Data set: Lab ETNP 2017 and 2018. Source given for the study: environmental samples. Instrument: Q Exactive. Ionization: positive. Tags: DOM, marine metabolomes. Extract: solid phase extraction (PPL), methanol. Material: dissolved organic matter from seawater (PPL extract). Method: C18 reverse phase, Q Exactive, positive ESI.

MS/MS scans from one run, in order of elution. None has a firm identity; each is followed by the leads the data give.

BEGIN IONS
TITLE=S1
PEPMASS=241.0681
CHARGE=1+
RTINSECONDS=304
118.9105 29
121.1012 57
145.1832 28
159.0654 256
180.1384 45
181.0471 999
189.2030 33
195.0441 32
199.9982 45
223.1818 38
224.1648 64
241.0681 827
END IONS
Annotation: [M+Na]+ of C9H14O6, probably triacetin, CC(=O)OCC(COC(C)=O)OC(C)=O. Class: Glycerolipids.
Assigned peaks: m/z 241.0681 C9H14NaO6+ precursor | m/z 181.0471 C7H10NaO4+ (C2H4O2 lost) | m/z 159.0654 C7H11O4+ (C2H3NaO2 lost)
Candidates for C9H14O6 [M+Na]+, with the chance of each: triacetin, CC(=O)OCC(COC(C)=O)OC(C)=O (88%) | not listed (12%)

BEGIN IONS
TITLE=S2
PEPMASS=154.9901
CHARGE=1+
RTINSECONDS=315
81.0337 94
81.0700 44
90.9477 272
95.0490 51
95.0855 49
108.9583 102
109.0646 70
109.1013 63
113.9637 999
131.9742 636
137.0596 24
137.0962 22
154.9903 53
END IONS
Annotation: Reads as iron adduct ion (FeC4H7N2O+).

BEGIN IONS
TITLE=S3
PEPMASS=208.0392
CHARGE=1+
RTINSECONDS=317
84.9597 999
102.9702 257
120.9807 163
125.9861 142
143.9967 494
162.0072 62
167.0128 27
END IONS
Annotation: Reads as calcium adduct ion (CaC7H10N3O2+).

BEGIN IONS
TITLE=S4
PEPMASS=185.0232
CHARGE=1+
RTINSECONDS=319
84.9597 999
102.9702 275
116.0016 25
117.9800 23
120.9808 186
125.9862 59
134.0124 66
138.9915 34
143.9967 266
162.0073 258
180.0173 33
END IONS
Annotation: Reads as calcium adduct ion (CaC5H9N2O3+).

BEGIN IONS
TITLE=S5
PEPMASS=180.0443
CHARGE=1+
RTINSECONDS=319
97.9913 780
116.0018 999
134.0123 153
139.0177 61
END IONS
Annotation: Reads as calcium adduct ion (CaC6H10N3O+).

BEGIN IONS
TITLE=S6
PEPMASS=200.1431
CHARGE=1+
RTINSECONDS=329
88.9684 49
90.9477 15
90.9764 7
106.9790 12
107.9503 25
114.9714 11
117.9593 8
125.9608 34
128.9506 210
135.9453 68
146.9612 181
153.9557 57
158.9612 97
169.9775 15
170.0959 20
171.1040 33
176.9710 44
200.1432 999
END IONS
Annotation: Reads as inorganic or metal-containing ion.

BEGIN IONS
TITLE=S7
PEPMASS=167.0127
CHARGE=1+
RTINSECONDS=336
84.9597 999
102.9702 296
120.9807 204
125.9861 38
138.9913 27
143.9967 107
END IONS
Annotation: Reads as inorganic or metal-containing ion.

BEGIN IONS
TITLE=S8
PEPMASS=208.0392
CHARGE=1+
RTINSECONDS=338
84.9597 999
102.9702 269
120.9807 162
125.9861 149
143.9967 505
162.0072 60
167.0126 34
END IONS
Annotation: Reads as calcium adduct ion (CaC7H10N3O2+).

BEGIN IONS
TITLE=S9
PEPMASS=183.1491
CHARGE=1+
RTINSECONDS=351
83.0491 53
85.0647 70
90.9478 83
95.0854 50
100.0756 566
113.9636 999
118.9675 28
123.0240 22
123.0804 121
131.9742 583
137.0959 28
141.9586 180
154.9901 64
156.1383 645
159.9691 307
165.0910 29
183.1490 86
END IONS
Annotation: Likely formula C10H18N2O ([M+H]+, ion C10H19N2O+). Some main peaks are unassigned, so the spectrum may be mixed.

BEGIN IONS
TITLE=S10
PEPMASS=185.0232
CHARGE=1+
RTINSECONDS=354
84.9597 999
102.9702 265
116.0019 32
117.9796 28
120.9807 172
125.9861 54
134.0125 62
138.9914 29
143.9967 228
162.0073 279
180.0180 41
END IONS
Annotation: Reads as calcium adduct ion (CaC5H9N2O3+).

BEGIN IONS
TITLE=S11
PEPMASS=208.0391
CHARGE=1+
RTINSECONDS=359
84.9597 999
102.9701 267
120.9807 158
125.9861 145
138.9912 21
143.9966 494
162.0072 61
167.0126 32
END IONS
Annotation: Reads as calcium adduct ion (CaC7H10N3O2+).

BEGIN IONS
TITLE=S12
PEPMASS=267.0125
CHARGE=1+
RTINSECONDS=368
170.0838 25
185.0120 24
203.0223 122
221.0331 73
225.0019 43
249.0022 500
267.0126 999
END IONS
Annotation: Likely formula C11H11BrN2O ([M+H]+, ion C11H12BrN2O+).
Assigned peaks: m/z 267.0126 C11H12BrN2O+ precursor | m/z 249.0022 C11H10BrN2+ (H2O lost) | m/z 225.0019 C9H10BrN2+ (C2H2O lost)
Candidates for C11H11BrN2O [M+H]+, with the chance of each: 7-bromo-1,2,3,9-tetrahydropyrrolo[2,1-b]quinazolin-9-ol, OC1c2cc(Br)ccc2N=C2CCCN21 (9%) | [1-(2-bromoprop-2-enyl)benzimidazol-2-yl]methanol, C=C(Br)Cn1c(CO)nc2ccccc21 (7%) | not listed (84%)

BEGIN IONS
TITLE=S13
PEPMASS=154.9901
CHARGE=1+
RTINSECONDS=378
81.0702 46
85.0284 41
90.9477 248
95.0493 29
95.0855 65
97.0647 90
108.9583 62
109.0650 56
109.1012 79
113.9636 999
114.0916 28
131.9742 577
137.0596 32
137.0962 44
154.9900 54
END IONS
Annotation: Reads as iron adduct ion (FeC4H7N2O+).

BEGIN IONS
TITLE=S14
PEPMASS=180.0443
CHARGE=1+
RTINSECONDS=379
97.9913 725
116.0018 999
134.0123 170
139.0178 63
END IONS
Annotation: Reads as calcium adduct ion (CaC6H10N3O+).

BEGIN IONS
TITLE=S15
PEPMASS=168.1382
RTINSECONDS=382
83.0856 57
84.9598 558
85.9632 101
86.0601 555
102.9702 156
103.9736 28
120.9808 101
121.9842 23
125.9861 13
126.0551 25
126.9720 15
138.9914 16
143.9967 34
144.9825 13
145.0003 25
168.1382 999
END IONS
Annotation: Likely formula C10H17NO ([M+H]+, ion C10H18NO+).

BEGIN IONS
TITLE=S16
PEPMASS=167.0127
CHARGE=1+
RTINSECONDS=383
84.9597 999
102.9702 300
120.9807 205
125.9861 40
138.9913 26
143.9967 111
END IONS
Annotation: Reads as inorganic or metal-containing ion.

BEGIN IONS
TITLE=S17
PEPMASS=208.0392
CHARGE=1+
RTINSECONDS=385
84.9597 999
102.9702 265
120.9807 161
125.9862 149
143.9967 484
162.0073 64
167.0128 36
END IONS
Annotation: Reads as calcium adduct ion (CaC7H10N3O2+).

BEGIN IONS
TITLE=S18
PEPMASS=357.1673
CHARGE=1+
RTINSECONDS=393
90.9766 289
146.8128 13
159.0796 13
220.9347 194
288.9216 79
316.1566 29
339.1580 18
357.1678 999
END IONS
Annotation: Composition C19H26NaO5+; not identified further. This ion alone may not settle the call.

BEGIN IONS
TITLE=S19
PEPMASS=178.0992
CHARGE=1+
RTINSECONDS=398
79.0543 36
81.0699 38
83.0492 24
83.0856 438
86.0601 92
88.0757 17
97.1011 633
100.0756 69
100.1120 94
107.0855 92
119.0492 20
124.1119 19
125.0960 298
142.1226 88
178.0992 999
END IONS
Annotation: [M+H]+ of C8H16ClNO; best candidate, uncertain: 8-chlorooctanamide, NC(=O)CCCCCCCCl. Class: Fatty Acyls.
Assigned peaks: m/z 178.0992 C8H17ClNO+ precursor | m/z 142.1226 C8H16NO+ (HCl lost) | m/z 100.1120 C6H14N+ (C2H3ClO lost) | m/z 100.0756 C5H10NO+ (C3H7Cl lost) | m/z 97.1011 C7H13+ (CH4ClNO lost) | m/z 86.0601 C4H8NO+ (C4H9Cl lost) | m/z 83.0856 C6H11+ (C2H6ClNO lost) | m/z 81.0699 C6H9+ (C2H8ClNO lost) | m/z 79.0543 C6H7+ (C2H10ClNO lost)
Candidates for C8H16ClNO [M+H]+, with the chance of each: 8-chlorooctanamide, NC(=O)CCCCCCCCl (64%) | not listed (36%)

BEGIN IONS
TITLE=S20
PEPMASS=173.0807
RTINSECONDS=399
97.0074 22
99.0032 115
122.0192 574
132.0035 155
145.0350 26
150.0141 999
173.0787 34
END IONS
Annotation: Best ion formula, uncertain: C8H13O4+. This ion alone may not settle the call. Some main peaks are unassigned, so the spectrum may be mixed.

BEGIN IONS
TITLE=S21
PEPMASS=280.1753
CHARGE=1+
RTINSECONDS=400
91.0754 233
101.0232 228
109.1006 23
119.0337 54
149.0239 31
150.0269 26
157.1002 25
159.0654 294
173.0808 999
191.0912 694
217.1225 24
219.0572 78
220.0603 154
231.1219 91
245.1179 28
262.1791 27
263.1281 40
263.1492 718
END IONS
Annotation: Likely formula C12H22O6 ([M+NH4]+, ion C12H26NO6+).
Assigned peaks: m/z 263.1492 C12H23O6+ (NH3 lost) | m/z 231.1219 C11H19O5+ (CH7NO lost) | m/z 191.0912 C8H15O5+ (C4H11NO lost) | m/z 119.0337 C4H7O4+ | m/z 101.0232 C4H5O3+ | m/z 91.0754 C4H11O2+
Candidates for C12H22O6 [M+NH4]+, with the chance of each: bis(2-methoxypropyl) butanedioate, COC(C)COC(=O)CCC(=O)OCC(C)OC (15%) | bis(3-methoxypropyl) butanedioate, COCCCOC(=O)CCC(=O)OCCCOC (in silico) (13%) | bis(2-methoxypropyl) 2-methylpropanedioate, COC(C)COC(=O)C(C)C(=O)OCC(C)OC (3%) | bis(1-methoxypropan-2-yl) butanedioate, COCC(C)OC(=O)CCC(=O)OC(C)COC (in silico) (3%) | not listed (66%)

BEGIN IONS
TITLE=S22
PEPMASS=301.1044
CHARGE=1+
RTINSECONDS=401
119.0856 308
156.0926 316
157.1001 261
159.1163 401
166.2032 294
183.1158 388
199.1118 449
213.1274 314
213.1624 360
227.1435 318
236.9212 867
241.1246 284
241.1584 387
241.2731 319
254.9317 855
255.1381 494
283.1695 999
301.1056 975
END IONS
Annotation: No confident match or formula.

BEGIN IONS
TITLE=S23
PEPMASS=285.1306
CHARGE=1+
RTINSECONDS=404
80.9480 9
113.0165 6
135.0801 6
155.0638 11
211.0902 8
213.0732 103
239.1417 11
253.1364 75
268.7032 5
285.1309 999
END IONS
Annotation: Composition C12H22NaO6+; not identified further. A better scan would help confirm this.
Assigned peaks: m/z 285.1309 C12H22NaO6+ precursor | m/z 213.0732 C8H14NaO5+ (C4H8O lost) | m/z 135.0801 C9H11O+
Candidates for C12H22O6 [M+Na]+, with the chance of each: bis(2-ethoxyethyl) butanedioate, CCOCCOC(=O)CCC(=O)OCCOCC (10%) | not listed (90%)

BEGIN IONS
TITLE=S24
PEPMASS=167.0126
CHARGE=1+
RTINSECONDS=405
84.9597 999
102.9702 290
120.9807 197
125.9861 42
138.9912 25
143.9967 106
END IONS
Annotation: Reads as inorganic or metal-containing ion.

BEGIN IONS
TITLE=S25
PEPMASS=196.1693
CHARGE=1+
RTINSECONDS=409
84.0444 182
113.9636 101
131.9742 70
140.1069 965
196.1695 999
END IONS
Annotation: Likely formula C12H21NO ([M+H]+, ion C12H22NO+).
Assigned peaks: m/z 196.1695 C12H22NO+ precursor | m/z 140.1069 C8H14NO+ (C4H8 lost) | m/z 84.0444 C4H6NO+
